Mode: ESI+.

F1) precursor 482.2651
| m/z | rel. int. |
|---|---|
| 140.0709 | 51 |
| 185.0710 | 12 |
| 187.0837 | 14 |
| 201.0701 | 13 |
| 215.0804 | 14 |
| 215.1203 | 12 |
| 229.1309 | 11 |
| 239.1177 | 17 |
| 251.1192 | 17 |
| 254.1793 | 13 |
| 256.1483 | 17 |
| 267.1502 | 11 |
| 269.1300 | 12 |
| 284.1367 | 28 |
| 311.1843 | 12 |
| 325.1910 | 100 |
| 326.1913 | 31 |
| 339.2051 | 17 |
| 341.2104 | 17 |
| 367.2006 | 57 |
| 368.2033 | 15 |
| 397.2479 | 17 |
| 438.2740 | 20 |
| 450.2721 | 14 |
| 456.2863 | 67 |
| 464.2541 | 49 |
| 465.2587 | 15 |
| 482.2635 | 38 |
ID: Precursor loses H2O to 464.2541, CO2 to 438.2740. Small ions: 140.0709 C7H10NO2+. No formula scored well. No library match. RT 211 s.

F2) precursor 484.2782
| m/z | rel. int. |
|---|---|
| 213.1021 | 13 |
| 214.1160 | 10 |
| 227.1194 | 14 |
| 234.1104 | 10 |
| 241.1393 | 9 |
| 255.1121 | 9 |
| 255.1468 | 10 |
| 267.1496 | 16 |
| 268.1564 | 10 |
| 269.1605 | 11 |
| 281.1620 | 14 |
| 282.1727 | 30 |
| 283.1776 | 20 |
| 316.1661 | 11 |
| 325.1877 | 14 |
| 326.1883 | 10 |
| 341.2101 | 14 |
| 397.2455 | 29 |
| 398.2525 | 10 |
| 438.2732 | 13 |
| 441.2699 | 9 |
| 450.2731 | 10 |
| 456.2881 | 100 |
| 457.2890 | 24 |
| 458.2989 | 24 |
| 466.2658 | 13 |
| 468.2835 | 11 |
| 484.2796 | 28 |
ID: Precursor loses H2O to 466.2658, CH2O2 to 438.2732. No formula scored well. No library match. RT 214 s.

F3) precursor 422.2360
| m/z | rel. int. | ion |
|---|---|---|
| 152.0522 | 28 | C8H10NS+ |
| 154.0673 | 12 | C8H12NS+ |
| 168.0483 | 7 | C8H10NOS+ |
| 178.0703 | 8 |  |
| 180.0479 | 6 | C9H10NOS+ |
| 182.0625 | 8 | C9H12NOS+ |
| 194.0627 | 16 | C10H12NOS+ |
| 208.0788 | 39 | C11H14NOS+ |
| 209.0820 | 9 |  |
| 232.0796 | 14 | C13H14NOS+ loss of C10H22O3 |
| 233.0807 | 9 | C13H13O4+ loss of C10H23NS |
| 236.0741 | 17 | C12H14NO2S+ loss of C11H22O2 |
| 268.0994 | 8 | C13H18NO3S+ loss of C10H18O |
| 307.1812 | 7 |  |
| 318.1526 | 6 | C18H24NO2S+ loss of C5H12O2 |
| 352.1730 | 13 | C22H26NOS+ loss of CH10O3 |
| 354.1875 | 34 | C22H28NOS+ loss of CH8O3 |
| 370.1832 | 19 | C22H28NO2S+ loss of CH8O2 |
| 371.1861 | 8 |  |
| 372.1971 | 49 | C22H30NO2S+ loss of CH6O2 |
| 373.2014 | 8 |  |
| 386.2119 | 17 | C23H32NO2S+ loss of 2 H2O |
| 402.2075 | 9 |  |
| 404.2248 | 100 | C23H34NO3S+ loss of H2O |
| 405.2273 | 17 |  |
| 406.2254 | 7 |  |
| 420.2174 | 6 |  |
| 422.2325 | 9 | C23H36NO4S+ (precursor) |
ID: Best ion formula, uncertain: C23H36NO4S+. Confidence 0.59. RT 215 s.

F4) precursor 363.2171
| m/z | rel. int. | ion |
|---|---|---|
| 105.0706 | 9 | C8H9+ |
| 109.0647 | 5 | C7H9O+ |
| 111.0440 | 5 | C6H7O2+ |
| 119.0855 | 5 | C9H11+ |
| 121.1005 | 6 | C9H13+ |
| 123.0812 | 21 | C8H11O+ |
| 125.0602 | 12 | C7H9O2+ |
| 130.0755 | 5 |  |
| 131.0848 | 15 | C10H11+ |
| 133.0635 | 5 |  |
| 139.0393 | 5 | C7H7O3+ |
| 139.0765 | 8 |  |
| 145.1017 | 35 | C11H13+ |
| 146.1069 | 7 |  |
| 153.0548 | 6 | C8H9O3+ |
| 155.0702 | 8 | C8H11O3+ |
| 159.1188 | 6 |  |
| 163.1116 | 16 | C11H15O+ |
| 168.0756 | 9 |  |
| 169.0839 | 7 |  |
| 189.0920 | 7 | C12H13O2+ loss of C9H18O3 |
| 193.1232 | 7 | C12H17O2+ loss of C9H14O3 |
| 207.0997 | 9 |  |
| 221.1153 | 7 |  |
| 299.1660 | 10 | C19H23O3+ loss of C2H8O2 |
| 331.1892 | 62 | C20H27O4+ loss of CH4O |
| 332.1925 | 12 |  |
| 363.2166 | 100 | C21H31O5+ (precursor) |
ID: Likely formula C21H30O5 ([M+H]+, ion C21H31O5+). Confidence 0.84. RT 218 s.

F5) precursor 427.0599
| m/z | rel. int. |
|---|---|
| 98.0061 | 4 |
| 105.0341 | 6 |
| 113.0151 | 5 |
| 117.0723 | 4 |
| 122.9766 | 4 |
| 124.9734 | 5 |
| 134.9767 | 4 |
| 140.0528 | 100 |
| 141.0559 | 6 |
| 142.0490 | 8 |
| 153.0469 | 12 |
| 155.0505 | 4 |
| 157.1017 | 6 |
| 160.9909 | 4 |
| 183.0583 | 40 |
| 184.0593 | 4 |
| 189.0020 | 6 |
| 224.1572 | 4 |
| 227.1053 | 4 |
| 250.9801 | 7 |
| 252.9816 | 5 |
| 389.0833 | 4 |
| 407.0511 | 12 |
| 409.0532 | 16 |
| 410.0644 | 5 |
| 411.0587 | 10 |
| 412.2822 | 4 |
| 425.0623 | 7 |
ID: Precursor loses HF to 407.0511. Small ions: 157.1017 C12H13+. Candidate ion formulas, none certain: C18H14F3N2O5S+, score 0.21. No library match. RT 222 s.

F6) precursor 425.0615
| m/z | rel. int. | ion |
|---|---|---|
| 98.0049 | 5 | C4H4NS+ |
| 99.0120 | 4 |  |
| 100.0220 | 5 | C4H6NS+ |
| 105.0694 | 4 |  |
| 125.0956 | 6 | C8H13O+ |
| 126.0353 | 3 |  |
| 131.0490 | 4 |  |
| 140.0524 | 100 | C7H10NS+ |
| 141.0542 | 10 |  |
| 142.0489 | 4 |  |
| 143.0875 | 4 |  |
| 159.0211 | 10 |  |
| 208.0788 | 3 |  |
| 225.0896 | 4 | C15H13O2+ loss of C2H11Cl3N2S |
| 266.9555 | 4 |  |
| 268.0064 | 11 | C10H13Cl3NO+ loss of C7H11NOS |
| 270.0022 | 6 |  |
| 313.0119 | 4 |  |
| 349.0299 | 10 | C11H20Cl3N2O2S+ loss of C6H4 |
| 404.2239 | 5 |  |
| 407.0520 | 52 | C17H22Cl3N2OS+ loss of H2O |
| 408.0533 | 9 |  |
| 409.0487 | 53 |  |
| 410.0573 | 6 |  |
| 411.0489 | 4 |  |
| 422.2435 | 7 |  |
| 423.2134 | 4 |  |
| 425.0616 | 12 | C17H24Cl3N2O2S+ (precursor) |
ID: Best ion formula, uncertain: C17H24Cl3N2O2S+. Confidence 0.56. RT 226 s.

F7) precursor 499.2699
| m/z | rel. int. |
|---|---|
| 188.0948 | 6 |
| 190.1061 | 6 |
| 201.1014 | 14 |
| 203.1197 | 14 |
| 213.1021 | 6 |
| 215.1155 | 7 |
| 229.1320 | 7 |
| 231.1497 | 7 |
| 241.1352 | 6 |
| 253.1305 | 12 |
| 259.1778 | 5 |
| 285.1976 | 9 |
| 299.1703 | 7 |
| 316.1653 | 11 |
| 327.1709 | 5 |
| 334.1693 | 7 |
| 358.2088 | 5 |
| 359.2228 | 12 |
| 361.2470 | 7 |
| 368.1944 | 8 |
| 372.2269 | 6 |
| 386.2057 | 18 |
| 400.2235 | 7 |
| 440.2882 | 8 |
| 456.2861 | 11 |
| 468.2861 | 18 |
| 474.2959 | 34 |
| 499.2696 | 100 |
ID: Best ion formula, uncertain: C29H39O7+. This scan alone may not settle the call. RT 233 s.

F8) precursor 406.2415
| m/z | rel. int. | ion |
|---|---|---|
| 97.0110 | 8 | C5H5S+ |
| 131.0867 | 4 |  |
| 143.0862 | 3 |  |
| 152.0534 | 15 | C8H10NS+ |
| 153.0603 | 4 |  |
| 162.0362 | 6 | C9H8NS+ |
| 163.0435 | 3 |  |
| 164.0526 | 3 |  |
| 166.0704 | 3 |  |
| 178.0688 | 44 | C10H12NS+ |
| 179.0745 | 10 |  |
| 180.0764 | 3 |  |
| 190.0687 | 5 | C11H12NS+ |
| 192.0841 | 9 | C11H14NS+ |
| 204.0848 | 5 | C12H14NS+ |
| 216.0855 | 4 | C13H14NS+ loss of C10H22O3 |
| 218.0997 | 5 | C13H16NS+ loss of C10H20O3 |
| 270.1319 | 3 |  |
| 338.1943 | 9 | C22H28NS+ loss of CH8O3 |
| 339.1963 | 5 |  |
| 356.2047 | 23 | C22H30NOS+ loss of CH6O2 |
| 357.2061 | 7 |  |
| 370.2206 | 42 | C23H32NOS+ loss of 2 H2O |
| 371.2234 | 7 |  |
| 388.2315 | 100 | C23H34NO2S+ loss of H2O |
| 389.2332 | 22 |  |
| 390.2319 | 9 |  |
| 406.2411 | 6 | C23H36NO3S+ (precursor) |
ID: Likely formula C23H35NO3S ([M+H]+, ion C23H36NO3S+). Confidence 0.78. RT 239 s.

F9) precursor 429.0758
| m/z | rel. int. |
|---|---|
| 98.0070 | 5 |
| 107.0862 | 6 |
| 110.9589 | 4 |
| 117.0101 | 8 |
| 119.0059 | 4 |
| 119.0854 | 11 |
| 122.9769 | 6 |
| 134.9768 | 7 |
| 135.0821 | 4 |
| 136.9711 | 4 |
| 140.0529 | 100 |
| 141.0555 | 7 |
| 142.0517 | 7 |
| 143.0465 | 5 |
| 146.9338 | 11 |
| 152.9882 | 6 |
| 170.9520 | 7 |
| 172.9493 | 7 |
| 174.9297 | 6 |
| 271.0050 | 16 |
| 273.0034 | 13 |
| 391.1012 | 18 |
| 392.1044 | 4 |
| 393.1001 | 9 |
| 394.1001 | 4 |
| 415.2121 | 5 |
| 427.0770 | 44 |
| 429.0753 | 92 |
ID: Small ions: 119.0854 C9H11+, 107.0862 C8H11+. No formula scored well. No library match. RT 240 s.

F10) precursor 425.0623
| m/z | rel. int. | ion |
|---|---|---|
| 98.0067 | 6 | C4H4NS+ |
| 108.9610 | 17 |  |
| 110.9587 | 6 |  |
| 122.9743 | 5 |  |
| 131.0239 | 6 |  |
| 140.0534 | 100 | C7H10NS+ |
| 141.0562 | 5 |  |
| 142.0497 | 6 |  |
| 144.9381 | 18 |  |
| 146.9339 | 6 |  |
| 152.9842 | 8 |  |
| 157.0803 | 7 | C7H13N2S+ |
| 170.9529 | 14 |  |
| 171.0359 | 5 | C4H12ClN2OS+ |
| 172.9322 | 12 |  |
| 174.9286 | 8 |  |
| 181.0434 | 6 | C8H9N2OS+ |
| 235.0261 | 5 |  |
| 240.9970 | 5 | C7H11Cl2N2OS+ loss of C10H13ClO |
| 242.9902 | 7 |  |
| 268.9908 | 14 |  |
| 269.9925 | 4 |  |
| 271.0028 | 19 | C11H9Cl2N2O2+ loss of C6H15ClS |
| 355.1241 | 6 | C17H24ClN2O2S+ loss of Cl2 |
| 391.0974 | 26 |  |
| 393.0969 | 4 |  |
| 407.0519 | 5 | C17H22Cl3N2OS+ loss of H2O |
| 425.0607 | 28 | C17H24Cl3N2O2S+ (precursor) |
ID: Likely formula C17H23Cl3N2O2S ([M+H]+, ion C17H24Cl3N2O2S+). This scan alone may not settle the call. Confidence 0.85. RT 240 s.

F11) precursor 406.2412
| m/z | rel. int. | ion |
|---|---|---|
| 97.0120 | 8 |  |
| 99.0256 | 7 | C5H7S+ |
| 152.0524 | 8 | C8H10NS+ |
| 153.0586 | 9 | C5H13O3S+ |
| 163.0484 | 7 |  |
| 164.0517 | 12 | C9H10NS+ |
| 166.0671 | 8 |  |
| 178.0692 | 45 | C10H12NS+ |
| 179.0726 | 12 |  |
| 180.0806 | 11 | C13H10N+ |
| 204.0795 | 8 | C15H10N+ |
| 218.0976 | 14 | C16H12N+ loss of C7H24O3S |
| 220.0789 | 9 | C12H14NOS+ loss of C11H22O2 |
| 246.1278 | 9 |  |
| 338.1910 | 12 | C19H30O3S+• |
| 340.1949 | 7 | C18H30NO3S+ loss of C5H6 |
| 349.0302 | 8 |  |
| 356.2035 | 39 | C22H30NOS+ loss of CH6O2 |
| 357.2076 | 10 |  |
| 357.2450 | 7 |  |
| 358.2198 | 7 | C22H32NOS+ loss of CH4O2 |
| 370.2199 | 50 | C23H32NOS+ loss of 2 H2O |
| 371.2234 | 18 |  |
| 372.2255 | 8 |  |
| 388.2303 | 100 | C23H34NO2S+ loss of H2O |
| 389.2342 | 35 |  |
| 390.2315 | 9 |  |
| 406.2433 | 20 | C23H36NO3S+ (precursor) |
ID: Likely formula C23H35NO3S ([M+H]+, ion C23H36NO3S+). Confidence 0.76. RT 245 s.

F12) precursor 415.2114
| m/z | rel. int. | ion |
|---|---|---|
| 105.0689 | 13 | C8H9+ |
| 107.0846 | 14 | C8H11+ |
| 117.0677 | 10 |  |
| 119.0852 | 100 | C9H11+ |
| 120.0873 | 16 |  |
| 124.9709 | 10 |  |
| 133.0627 | 7 |  |
| 135.0805 | 13 | C9H11O+ |
| 140.0542 | 7 |  |
| 145.1016 | 6 | C11H13+ |
| 155.0453 | 11 |  |
| 155.0863 | 4 |  |
| 166.0683 | 10 |  |
| 181.0393 | 5 |  |
| 181.0975 | 7 |  |
| 191.0211 | 7 |  |
| 192.0919 | 7 |  |
| 194.0795 | 5 |  |
| 254.9915 | 33 |  |
| 255.9956 | 9 |  |
| 256.9887 | 10 |  |
| 302.1541 | 6 |  |
| 395.0354 | 16 |  |
| 395.2736 | 8 |  |
| 396.0294 | 5 |  |
| 413.0502 | 5 |  |
| 413.2260 | 8 |  |
| 415.2086 | 5 | C24H31O6+ (precursor) |
ID: Likely formula C24H30O6 ([M+H]+, ion C24H31O6+). Confidence 0.84. RT 249 s.
Possible structures for C24H30O6 [M+H]+ (probability): Dimethyldibenzylidene sorbitol, Cc1ccc(C2OC3COC(c4ccc(C)c(C)c4)OC3C(C(O)CO)O2)cc1C, p=10% | something else, p=90%

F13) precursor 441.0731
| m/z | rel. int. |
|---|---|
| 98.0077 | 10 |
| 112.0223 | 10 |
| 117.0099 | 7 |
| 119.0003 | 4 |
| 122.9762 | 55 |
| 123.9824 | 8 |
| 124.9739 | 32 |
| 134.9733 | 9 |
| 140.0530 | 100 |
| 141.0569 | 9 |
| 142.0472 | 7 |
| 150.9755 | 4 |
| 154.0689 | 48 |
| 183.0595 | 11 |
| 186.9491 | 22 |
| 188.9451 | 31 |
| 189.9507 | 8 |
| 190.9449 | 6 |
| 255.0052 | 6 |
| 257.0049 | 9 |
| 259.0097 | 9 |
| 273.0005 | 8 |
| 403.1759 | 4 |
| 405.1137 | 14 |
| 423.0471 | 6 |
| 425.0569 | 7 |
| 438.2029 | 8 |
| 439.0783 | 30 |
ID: Likely inorganic or metal-containing ion. Confidence 0.80. RT 256 s.

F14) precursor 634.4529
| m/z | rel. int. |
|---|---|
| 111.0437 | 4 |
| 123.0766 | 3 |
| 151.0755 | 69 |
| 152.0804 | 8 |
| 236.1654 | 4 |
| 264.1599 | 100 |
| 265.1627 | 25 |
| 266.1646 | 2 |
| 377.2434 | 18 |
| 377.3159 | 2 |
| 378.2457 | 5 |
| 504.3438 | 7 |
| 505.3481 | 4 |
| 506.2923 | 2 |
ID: No formula scored well. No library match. RT 298 s.

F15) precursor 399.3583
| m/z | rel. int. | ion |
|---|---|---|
| 155.1791 | 2 |  |
| 296.2955 | 100 | C19H38NO+ loss of C4H9NO2 |
| 297.2989 | 19 |  |
| 298.3028 | 3 |  |
| 399.3583 | 11 | C23H47N2O3+ (precursor) |
ID: [M+H]+ of C23H46N2O3; probably pendecamaine, CCCCCCCCCCCCCCCC(=O)NCCC[N+](C)(C)CC(=O)[O-] or a near isomer. Class: Carboxylic acids and derivatives. Confidence 0.80. RT 301 s.
Possible structures for C23H46N2O3 [M+H]+ (probability): pendecamaine, CCCCCCCCCCCCCCCC(=O)NCCC[N+](C)(C)CC(=O)[O-], p=80% | something else, p=20%

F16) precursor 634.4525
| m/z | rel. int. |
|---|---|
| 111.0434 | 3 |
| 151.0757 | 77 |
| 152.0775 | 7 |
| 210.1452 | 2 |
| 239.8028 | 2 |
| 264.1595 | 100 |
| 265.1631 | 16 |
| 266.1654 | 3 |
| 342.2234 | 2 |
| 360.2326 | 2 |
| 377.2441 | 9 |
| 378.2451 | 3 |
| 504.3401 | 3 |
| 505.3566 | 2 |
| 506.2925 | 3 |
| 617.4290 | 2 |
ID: No formula scored well. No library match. RT 302 s.

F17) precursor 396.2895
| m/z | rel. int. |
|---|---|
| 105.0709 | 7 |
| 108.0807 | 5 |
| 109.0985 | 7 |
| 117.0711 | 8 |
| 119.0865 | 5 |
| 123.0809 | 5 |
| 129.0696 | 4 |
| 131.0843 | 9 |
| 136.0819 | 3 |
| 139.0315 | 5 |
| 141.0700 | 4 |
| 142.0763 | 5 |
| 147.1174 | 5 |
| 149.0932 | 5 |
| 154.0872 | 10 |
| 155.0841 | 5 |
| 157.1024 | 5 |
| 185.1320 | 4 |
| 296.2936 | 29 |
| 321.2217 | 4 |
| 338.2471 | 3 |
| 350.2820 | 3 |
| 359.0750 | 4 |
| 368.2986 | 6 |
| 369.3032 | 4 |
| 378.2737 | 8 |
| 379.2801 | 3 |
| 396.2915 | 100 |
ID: Best ion formula, uncertain: C26H38NO2+. This ion alone may not settle the call. RT 308 s.

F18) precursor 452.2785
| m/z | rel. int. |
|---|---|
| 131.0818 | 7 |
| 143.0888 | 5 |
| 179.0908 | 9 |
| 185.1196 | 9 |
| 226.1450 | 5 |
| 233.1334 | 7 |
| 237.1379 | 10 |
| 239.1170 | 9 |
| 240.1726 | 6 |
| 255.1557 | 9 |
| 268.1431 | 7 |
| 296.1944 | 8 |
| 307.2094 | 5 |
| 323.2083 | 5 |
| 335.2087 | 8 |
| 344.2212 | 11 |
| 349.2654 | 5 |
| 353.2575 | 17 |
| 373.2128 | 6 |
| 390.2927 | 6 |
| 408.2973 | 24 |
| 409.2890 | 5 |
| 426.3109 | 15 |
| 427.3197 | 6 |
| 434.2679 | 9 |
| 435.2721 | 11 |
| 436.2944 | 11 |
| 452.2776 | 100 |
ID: Precursor loses H2O to 434.2679. No formula scored well. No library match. RT 313 s.

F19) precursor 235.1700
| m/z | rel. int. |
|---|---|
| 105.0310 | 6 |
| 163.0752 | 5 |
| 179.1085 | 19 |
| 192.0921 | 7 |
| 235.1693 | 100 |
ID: Composition C15H23O2+; not identified further. This scan alone may not settle the call. RT 318 s.

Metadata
Source: Cyanobacteria
Acquired on: maXis
Study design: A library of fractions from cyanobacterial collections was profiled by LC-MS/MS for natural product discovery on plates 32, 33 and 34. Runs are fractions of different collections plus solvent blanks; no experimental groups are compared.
Study: Cyanobacteria Plate 32 33 34
